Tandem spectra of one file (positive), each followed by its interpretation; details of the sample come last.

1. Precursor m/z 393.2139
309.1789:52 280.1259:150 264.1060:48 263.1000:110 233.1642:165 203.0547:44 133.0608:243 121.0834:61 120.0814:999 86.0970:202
[M+H]+ of C19H28N4O5; a weak lead is Leu-Phe-Asn, CC(C)CC(N)C(=O)NC(Cc1ccccc1)C(=O)NC(CC(N)=O)C(=O)O or something close to it. Likely class: Polypeptides. Confidence 0.52. RT = 2.1 min.
Possible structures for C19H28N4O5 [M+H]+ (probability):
  Leu-Phe-Asn, CC(C)CC(N)C(=O)NC(Cc1ccccc1)C(=O)NC(CC(N)=O)C(=O)O (0.07)
  Ile-Phe-Asn, CCC(C)C(N)C(=O)NC(Cc1ccccc1)C(=O)NC(CC(N)=O)C(=O)O (0.04)
  something else (0.89)
Annotated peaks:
  m/z 86.0970 C5H12N+
  m/z 120.0814 C8H10N+
  m/z 133.0608 C4H9N2O3+
  m/z 233.1642 C14H21N2O+

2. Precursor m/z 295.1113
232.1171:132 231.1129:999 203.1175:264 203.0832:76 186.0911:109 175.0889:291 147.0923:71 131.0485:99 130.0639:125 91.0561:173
Fragments with one fitting formula: 147.0923 C9H11N2+. Tentative formulas, best first: C14H19N2O3S+, score 0.08. RT = 2.0 min

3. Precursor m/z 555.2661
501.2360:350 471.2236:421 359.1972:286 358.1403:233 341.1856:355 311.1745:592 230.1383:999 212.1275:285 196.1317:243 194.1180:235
Losses from the precursor: 3 H2O to 501.2360. RT = 1.8 min

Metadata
Source given for the study: food metagenome
MS platform: maXis
Preparation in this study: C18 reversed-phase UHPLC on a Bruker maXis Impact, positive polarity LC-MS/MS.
Setting: food
Rerun: yes
Method: maXis Impact C18 RP-UHPLC positive mode
Material: chocolate cake
Project: GFOP CMI workshop test data
